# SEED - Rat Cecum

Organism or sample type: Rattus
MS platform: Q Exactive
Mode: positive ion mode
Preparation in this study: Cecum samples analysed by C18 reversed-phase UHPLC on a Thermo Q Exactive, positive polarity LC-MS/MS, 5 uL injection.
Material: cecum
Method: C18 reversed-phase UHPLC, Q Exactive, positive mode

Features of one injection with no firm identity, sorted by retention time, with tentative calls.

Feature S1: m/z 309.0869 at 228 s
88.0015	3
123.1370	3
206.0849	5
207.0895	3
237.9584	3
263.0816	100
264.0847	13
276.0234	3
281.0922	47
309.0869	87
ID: Likely Flazin, O=C(O)c1cc2c([nH]c3ccccc32)c(-c2ccc(CO)o2)n1 (C17H12N2O4, [M+H]+).
Peaks: 263.0816: C16H11N2O2+; 281.0922: C16H13N2O3+; 309.0869: C17H13N2O4+ (precursor)
Possible structures for C17H12N2O4 [M+H]+ (probability): Flazin, O=C(O)c1cc2c([nH]c3ccccc32)c(-c2ccc(CO)o2)n1: 0.75; not listed: 0.25

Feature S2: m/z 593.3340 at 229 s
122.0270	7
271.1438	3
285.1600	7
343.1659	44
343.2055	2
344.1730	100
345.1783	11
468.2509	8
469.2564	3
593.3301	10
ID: Likely formula C33H44N4O6 ([M+H]+, ion C33H45N4O6+). Class: Tetrapyrroles and derivatives.
Peaks: 285.1600: C17H21N2O2+; 343.1659: C19H23N2O4+; 344.1730: C19H24N2O4+•; 593.3301: C33H45N4O6+ (precursor)
Possible structures for C33H44N4O6 [M+H]+ (probability): CCC1=C(C)C(Cc2[nH]c(C=C3N=C(CC4NC(=O)C(C)C4CC)C(C)=C3CCC(=O)O)c(CCC(=O)O)c2C)NC1=O (in silico): 0.16; not listed: 0.84

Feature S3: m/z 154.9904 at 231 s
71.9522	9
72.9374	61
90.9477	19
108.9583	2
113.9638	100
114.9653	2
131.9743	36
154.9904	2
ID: Reads as inorganic or metal-containing ion.

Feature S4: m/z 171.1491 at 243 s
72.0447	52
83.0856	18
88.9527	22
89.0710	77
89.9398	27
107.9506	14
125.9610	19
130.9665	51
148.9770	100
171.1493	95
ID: Tentative composition C9H19N2O+.

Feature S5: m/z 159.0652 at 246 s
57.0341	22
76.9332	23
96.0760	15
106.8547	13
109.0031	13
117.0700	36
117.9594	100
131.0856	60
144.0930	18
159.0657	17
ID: Tentative composition C7H11O4+. A better scan would help confirm this.

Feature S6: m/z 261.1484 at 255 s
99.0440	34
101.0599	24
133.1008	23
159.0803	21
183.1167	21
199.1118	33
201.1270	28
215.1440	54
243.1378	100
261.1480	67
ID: Likely formula C16H20O3 ([M+H]+, ion C16H21O3+).
Peaks: 99.0440: C5H7O2+; 101.0599: C5H9O2+; 133.1008: C10H13+; 159.0803: C11H11O+; 183.1167: C14H15+; 199.1118: C14H15O+; 201.1270: C14H17O+; 215.1440: C15H19O+; 243.1378: C16H19O2+; 261.1480: C16H21O3+ (precursor)
Possible structures (probability): CC(O)C=CC1C=CC(=O)C1=CCCCCCC(=O)O as [M+H-H2O]+: 0.07; CC=CCC1C=CC(=O)C1=CCC1CCCC(=O)O1 as [M+H]+: 0.05; not listed: 0.88

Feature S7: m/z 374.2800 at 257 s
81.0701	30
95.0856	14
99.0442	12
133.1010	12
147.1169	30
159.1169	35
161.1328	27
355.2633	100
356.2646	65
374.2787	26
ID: Fragments with one fitting formula: 161.1328 C12H17+, 159.1169 C12H15+, 147.1169 C11H15+, 133.1010 C10H13+, 99.0442 C5H7O2+, 95.0856 C7H11+, 81.0701 C6H9+. No formula scored well. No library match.

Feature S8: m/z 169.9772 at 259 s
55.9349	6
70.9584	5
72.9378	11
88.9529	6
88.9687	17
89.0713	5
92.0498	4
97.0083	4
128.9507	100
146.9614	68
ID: Reads as inorganic or metal-containing ion.

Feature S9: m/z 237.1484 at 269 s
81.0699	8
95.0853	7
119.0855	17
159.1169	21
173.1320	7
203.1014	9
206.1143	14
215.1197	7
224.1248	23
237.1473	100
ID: Composition C14H21O3+; not identified further.
Peaks: 81.0699: C6H9+; 95.0853: C7H11+; 119.0855: C9H11+; 159.1169: C12H15+; 173.1320: C13H17+; 237.1473: C14H21O3+ (precursor)

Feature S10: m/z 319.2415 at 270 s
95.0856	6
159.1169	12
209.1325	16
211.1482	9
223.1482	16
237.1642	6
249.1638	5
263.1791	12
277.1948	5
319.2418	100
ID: Tentative composition C24H31+.
Peaks: 95.0856: C7H11+; 159.1169: C12H15+; 209.1325: C16H17+; 211.1482: C16H19+; 223.1482: C17H19+; 237.1642: C18H21+; 249.1638: C19H21+; 263.1791: C20H23+; 277.1948: C21H25+; 319.2418: C24H31+ (precursor)

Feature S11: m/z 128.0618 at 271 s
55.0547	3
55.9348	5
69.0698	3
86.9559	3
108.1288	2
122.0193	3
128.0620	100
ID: Reads as inorganic or metal-containing ion. A better scan would help confirm this.

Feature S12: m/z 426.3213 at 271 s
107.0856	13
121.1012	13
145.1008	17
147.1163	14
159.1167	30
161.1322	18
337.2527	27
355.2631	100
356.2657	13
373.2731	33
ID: Likely Muricholic acid, CC(CCC(=O)O)C1CCC2C3C(O)C(O)C4CC(O)CCC4(C)C3CCC12C (C24H40O5, [M+NH4]+). Class: Steroids and steroid derivatives.
Peaks: 107.0856: C8H11+; 121.1012: C9H13+; 145.1008: C11H13+; 147.1163: C11H15+; 159.1167: C12H15+; 161.1322: C12H17+; 337.2527: C24H33O+; 355.2631: C24H35O2+; 373.2731: C24H37O3+
Possible structures for C24H40O5 [M+NH4]+ (probability): Muricholic acid, CC(CCC(=O)O)C1CCC2C3C(O)C(O)C4CC(O)CCC4(C)C3CCC12C: 0.73; CC(CCC(=O)O)C1CCC2C3C(O)CC4CC(O)CCC4(C)C3C(O)CC12C: 0.05; not listed: 0.22

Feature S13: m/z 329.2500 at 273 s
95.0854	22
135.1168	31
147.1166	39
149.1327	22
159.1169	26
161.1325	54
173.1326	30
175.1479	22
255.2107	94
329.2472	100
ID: Fragments with one fitting formula: 95.0854 C7H11+. No formula scored well. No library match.

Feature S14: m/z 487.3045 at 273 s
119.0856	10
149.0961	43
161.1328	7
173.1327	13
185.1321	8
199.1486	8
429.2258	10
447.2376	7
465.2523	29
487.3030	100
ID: Composition C29H43O6+; not identified further. A better scan would help confirm this.
Peaks: 119.0856: C9H11+; 149.0961: C10H13O+; 161.1328: C12H17+; 173.1327: C13H17+; 185.1321: C14H17+; 199.1486: C15H19+; 487.3030: C29H43O6+ (precursor)

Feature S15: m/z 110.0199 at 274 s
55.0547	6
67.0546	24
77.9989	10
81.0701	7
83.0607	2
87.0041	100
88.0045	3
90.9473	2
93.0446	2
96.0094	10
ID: Likely magnesium adduct ion: MgC2H4N3O+. A better scan would help confirm this.
